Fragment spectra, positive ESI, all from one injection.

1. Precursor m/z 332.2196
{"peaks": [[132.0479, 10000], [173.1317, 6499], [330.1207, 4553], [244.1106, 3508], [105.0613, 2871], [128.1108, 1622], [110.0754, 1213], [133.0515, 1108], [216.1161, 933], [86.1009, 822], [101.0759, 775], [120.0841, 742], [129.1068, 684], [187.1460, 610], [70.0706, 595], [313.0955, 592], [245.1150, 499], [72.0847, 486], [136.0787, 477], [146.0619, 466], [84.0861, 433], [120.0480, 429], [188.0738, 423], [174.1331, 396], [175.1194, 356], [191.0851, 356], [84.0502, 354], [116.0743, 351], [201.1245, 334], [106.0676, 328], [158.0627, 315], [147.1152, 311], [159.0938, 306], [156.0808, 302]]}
C15H30N3O5+; most likely C15H29N3O5 as [M+H]+. No structure assigned. Some main peaks are unassigned, so the spectrum may be mixed. Elutes at 178 s.

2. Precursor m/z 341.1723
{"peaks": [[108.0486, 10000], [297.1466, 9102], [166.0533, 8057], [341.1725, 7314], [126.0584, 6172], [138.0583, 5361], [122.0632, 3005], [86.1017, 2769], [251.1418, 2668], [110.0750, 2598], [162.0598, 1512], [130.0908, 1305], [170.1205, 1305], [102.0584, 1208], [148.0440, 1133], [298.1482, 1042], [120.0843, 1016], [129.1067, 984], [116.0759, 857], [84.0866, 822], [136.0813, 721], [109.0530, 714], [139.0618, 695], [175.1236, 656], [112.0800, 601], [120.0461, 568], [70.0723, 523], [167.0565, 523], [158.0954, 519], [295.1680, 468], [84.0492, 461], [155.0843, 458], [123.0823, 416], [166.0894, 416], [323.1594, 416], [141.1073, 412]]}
Likely metal adduct ion. Confidence 0.56. Elutes at 179 s.

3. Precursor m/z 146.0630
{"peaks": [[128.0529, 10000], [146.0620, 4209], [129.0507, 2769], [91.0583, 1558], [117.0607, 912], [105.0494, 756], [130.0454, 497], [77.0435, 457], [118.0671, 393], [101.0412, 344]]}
C6H12NOS+; most likely C6H11NOS as [M+H]+. No structure assigned. This scan alone may not settle the call. Confidence 0.72. Elutes at 182 s.
Peak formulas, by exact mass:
- m/z 77.0435 C3H9S+ (loss of C3H3NO)
- m/z 91.0583 C4H11S+ (loss of C2HNO)
- m/z 128.0529 C6H10NS+ (loss of H2O)

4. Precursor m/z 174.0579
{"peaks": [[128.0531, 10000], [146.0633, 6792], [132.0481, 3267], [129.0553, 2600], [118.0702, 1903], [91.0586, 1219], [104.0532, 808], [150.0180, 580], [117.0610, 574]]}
Tentative composition C7H12NO2S+. Confidence 0.51. Elutes at 185 s.
Candidates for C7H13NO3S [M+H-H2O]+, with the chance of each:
- N-acetyl-dl-methionine, CSCCC(NC(C)=O)C(=O)O (21%)
- none of these (79%)
Peak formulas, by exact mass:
- m/z 91.0586 C4H11S+ (loss of C3HNO2)
- m/z 104.0532 C4H10NS+ (loss of C3H2O2)
- m/z 118.0702 C5H12NS+ (loss of C2O2)
- m/z 128.0531 C6H10NS+ (loss of CH2O2)
- m/z 132.0481 C5H10NOS+ (loss of C2H2O)

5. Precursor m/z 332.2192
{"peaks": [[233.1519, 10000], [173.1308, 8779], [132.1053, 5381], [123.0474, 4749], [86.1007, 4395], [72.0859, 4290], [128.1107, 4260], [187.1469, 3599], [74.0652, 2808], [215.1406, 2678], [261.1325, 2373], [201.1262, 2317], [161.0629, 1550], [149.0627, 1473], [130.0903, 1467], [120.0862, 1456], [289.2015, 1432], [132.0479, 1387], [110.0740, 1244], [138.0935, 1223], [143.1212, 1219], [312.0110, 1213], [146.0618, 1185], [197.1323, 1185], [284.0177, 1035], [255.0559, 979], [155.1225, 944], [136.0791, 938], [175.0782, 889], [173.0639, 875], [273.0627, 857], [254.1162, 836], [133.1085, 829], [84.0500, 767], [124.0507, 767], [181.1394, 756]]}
Tentative composition C15H30N3O5+. Some main peaks are unassigned, so the spectrum may be mixed. Elutes at 186 s.

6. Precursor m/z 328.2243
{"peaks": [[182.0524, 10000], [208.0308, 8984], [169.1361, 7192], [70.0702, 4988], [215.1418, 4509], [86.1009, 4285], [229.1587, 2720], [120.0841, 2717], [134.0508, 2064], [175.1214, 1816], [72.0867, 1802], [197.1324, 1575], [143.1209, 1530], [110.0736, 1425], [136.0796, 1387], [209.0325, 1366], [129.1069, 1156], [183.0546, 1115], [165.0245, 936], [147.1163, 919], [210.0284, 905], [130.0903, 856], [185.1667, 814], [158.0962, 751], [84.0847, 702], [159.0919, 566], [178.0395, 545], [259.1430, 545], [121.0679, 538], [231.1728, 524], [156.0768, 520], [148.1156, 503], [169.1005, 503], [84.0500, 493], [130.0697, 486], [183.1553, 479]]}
Tentative composition C16H30N3O4+. Some main peaks are unassigned, so the spectrum may be mixed. Elutes at 189 s.

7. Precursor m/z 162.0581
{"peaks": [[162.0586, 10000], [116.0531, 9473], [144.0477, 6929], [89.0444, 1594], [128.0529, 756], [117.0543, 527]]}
Tentative composition C6H12NO2S+. This scan alone may not settle the call. Confidence 0.90. Elutes at 190 s.
Peak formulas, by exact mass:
- m/z 116.0531 C5H10NS+ (loss of CH2O2)
- m/z 162.0586 precursor

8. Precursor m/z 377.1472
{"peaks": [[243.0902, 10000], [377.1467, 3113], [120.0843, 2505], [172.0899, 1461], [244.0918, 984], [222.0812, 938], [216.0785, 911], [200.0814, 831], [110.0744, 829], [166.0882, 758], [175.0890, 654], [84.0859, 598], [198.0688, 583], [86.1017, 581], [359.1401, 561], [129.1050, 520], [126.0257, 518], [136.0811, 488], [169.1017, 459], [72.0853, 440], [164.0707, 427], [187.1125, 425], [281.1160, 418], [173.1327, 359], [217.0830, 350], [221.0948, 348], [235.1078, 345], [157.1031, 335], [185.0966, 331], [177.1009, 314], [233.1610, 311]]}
[M+H]+ of C17H20N4O6, probably Riboflavin, Cc1cc2nc3c(=O)[nH]c(=O)nc-3n(CC(O)C(O)C(O)CO)c2cc1C. Confidence 0.84. Elutes at 191 s.
Candidates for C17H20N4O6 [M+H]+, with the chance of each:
- Riboflavin, Cc1cc2nc3c(=O)[nH]c(=O)nc-3n(CC(O)C(O)C(O)CO)c2cc1C (84%)
- none of these (16%)
Peak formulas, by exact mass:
- m/z 166.0882 C9H12NO2+
- m/z 169.1017 C13H13+
- m/z 172.0899 C12H12O+•
- m/z 175.0890 C10H11N2O+
- m/z 187.1125 C13H15O+
- m/z 198.0688 C11H8N3O+
- m/z 216.0785 C11H10N3O2+
- m/z 281.1160 C13H17N2O5+ (loss of C4H4N2O)
- m/z 359.1401 C17H19N4O5+ (loss of H2O)
- m/z 377.1467 precursor

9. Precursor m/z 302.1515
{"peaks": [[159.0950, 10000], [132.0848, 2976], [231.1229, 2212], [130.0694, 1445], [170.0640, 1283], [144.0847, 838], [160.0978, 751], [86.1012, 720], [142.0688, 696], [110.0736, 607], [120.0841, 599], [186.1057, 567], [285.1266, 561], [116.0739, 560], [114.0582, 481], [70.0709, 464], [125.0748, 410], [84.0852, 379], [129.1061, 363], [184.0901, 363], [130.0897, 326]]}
Tentative composition C16H20N3O3+. This scan alone may not settle the call. Some main peaks are unassigned, so the spectrum may be mixed. Elutes at 191 s.

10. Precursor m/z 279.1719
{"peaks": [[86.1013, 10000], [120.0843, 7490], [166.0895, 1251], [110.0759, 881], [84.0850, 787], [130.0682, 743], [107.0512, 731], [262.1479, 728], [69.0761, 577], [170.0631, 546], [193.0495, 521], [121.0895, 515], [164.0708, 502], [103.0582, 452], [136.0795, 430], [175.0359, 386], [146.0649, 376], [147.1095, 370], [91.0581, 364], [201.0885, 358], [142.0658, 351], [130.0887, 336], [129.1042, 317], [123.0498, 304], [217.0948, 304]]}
Ion formula C15H23N2O3+; adduct and structure open. This scan alone may not settle the call. Some main peaks are unassigned, so the spectrum may be mixed. Elutes at 194 s.

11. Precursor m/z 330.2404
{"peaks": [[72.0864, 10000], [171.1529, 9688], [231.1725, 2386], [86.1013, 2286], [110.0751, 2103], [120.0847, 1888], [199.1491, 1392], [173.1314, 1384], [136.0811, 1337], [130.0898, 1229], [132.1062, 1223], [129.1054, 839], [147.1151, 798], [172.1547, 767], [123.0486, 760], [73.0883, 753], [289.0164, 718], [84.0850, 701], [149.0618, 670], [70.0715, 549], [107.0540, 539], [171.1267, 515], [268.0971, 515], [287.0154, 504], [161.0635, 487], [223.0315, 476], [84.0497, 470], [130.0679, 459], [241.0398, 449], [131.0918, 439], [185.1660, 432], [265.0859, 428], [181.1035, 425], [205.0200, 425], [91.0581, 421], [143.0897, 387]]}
Tentative composition C16H32N3O4+. This scan alone may not settle the call. Some main peaks are unassigned, so the spectrum may be mixed. Elutes at 196 s.

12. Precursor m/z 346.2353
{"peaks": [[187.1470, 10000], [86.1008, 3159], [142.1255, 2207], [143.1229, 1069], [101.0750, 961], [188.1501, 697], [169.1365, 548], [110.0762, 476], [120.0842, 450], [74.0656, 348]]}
C16H32N3O5+; most likely C16H31N3O5 as [M+H]+. No structure assigned. This scan alone may not settle the call. Confidence 0.80. Elutes at 197 s.
Peak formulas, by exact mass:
- m/z 187.1470 C9H19N2O2+

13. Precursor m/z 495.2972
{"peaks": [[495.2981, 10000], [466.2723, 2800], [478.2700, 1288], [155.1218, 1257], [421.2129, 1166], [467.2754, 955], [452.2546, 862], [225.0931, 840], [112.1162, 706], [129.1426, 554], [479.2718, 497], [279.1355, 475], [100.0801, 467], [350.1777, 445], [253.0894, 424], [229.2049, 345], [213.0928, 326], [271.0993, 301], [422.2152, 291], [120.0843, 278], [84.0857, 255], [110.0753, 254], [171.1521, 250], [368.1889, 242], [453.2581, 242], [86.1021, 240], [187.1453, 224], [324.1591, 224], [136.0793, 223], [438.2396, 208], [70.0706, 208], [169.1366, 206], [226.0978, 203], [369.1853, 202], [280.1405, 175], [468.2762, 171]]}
C28H39N4O4+; most likely C28H38N4O4 as [M+H]+. No structure assigned. Confidence 0.76. Elutes at 198 s.
Candidates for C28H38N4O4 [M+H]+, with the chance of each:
- O=C1CC2NCCCNCCCCN(CCCN1)C(=O)CCc1ccc(O)c(c1)Oc1ccc2cc1 (in silico) (17%)
- none of these (83%)
Peak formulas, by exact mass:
- m/z 187.1453 C9H19N2O2+
- m/z 213.0928 C14H13O2+
- m/z 225.0931 C15H13O2+
- m/z 229.2049 C11H25N4O+
- m/z 253.0894 C16H13O3+
- m/z 279.1355 C14H19N2O4+
- m/z 350.1777 C22H24NO3+
- m/z 368.1889 C22H26NO4+
- m/z 369.1853 C21H25N2O4+
- m/z 421.2129 C25H29N2O4+ (loss of C3H10N2)
- m/z 438.2396 C25H32N3O4+ (loss of C3H7N)
- m/z 466.2723 C27H36N3O4+ (loss of CH3N)
- m/z 495.2981 precursor

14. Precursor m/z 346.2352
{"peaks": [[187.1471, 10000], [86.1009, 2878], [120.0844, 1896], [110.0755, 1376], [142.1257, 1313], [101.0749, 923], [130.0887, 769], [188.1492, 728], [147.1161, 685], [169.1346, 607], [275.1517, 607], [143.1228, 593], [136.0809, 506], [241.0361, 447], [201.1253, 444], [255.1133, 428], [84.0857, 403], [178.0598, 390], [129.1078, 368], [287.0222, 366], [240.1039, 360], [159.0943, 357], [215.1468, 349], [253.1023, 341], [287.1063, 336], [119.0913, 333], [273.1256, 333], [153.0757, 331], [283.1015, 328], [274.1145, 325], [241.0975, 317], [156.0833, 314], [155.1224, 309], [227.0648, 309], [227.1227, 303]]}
C16H32N3O5+; most likely C16H31N3O5 as [M+H]+. No structure assigned. Confidence 0.87. Elutes at 198 s.
Peak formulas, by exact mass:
- m/z 169.1346 C9H17N2O+
- m/z 187.1471 C9H19N2O2+
- m/z 201.1253 C9H17N2O3+

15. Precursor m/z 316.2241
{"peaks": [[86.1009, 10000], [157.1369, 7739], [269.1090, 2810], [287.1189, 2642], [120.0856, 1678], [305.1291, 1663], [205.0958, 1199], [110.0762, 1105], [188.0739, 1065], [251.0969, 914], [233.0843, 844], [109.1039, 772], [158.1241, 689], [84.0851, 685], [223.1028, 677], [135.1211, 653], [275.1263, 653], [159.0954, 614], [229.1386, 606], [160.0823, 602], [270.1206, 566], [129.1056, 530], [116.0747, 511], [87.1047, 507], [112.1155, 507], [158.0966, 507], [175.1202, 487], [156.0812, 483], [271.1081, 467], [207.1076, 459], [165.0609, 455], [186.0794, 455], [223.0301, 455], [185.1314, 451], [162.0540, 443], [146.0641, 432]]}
Tentative composition C15H30N3O4+. This scan alone may not settle the call. Some main peaks are unassigned, so the spectrum may be mixed. Elutes at 200 s.

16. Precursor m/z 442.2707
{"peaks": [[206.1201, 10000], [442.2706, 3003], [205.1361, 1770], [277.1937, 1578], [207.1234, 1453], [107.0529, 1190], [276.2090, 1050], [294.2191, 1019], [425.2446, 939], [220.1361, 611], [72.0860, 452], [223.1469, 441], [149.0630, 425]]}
C25H36N3O4+; most likely C25H35N3O4 as [M+H]+. No structure assigned. Likely class: Phenols. Confidence 0.88. Elutes at 204 s.
Candidates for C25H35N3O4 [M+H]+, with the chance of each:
- NCCCCN(CCCNC(=O)CCc1ccc(O)cc1)C(=O)CCc1ccc(O)cc1 (in silico) (11%)
- O=C(CCc1ccc(O)cc1)NCCCCNCCCNC(=O)CCc1ccc(O)cc1 (in silico) (5%)
- none of these (84%)
Peak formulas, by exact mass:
- m/z 205.1361 C12H17N2O+
- m/z 206.1201 C12H16NO2+
- m/z 220.1361 C13H18NO2+
- m/z 223.1469 C12H19N2O2+
- m/z 276.2090 C16H26N3O+
- m/z 277.1937 C16H25N2O2+
- m/z 294.2191 C16H28N3O2+
- m/z 425.2446 C25H33N2O4+ (loss of NH3)
- m/z 442.2706 precursor

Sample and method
Organism: Mus musculus
Mass spectrometer: impact
Health: Chagas disease (infected)
Method: LC-MS C18 positive ESI, maXis Impact
Time: day 35 post-infection
Extract: 50% methanol
Material: feces
Latitude and longitude as deposited: 32.84 N, 117.26 W
Treatment: Trypanosoma cruzi infection (CL+Luc)
Infection phase: post
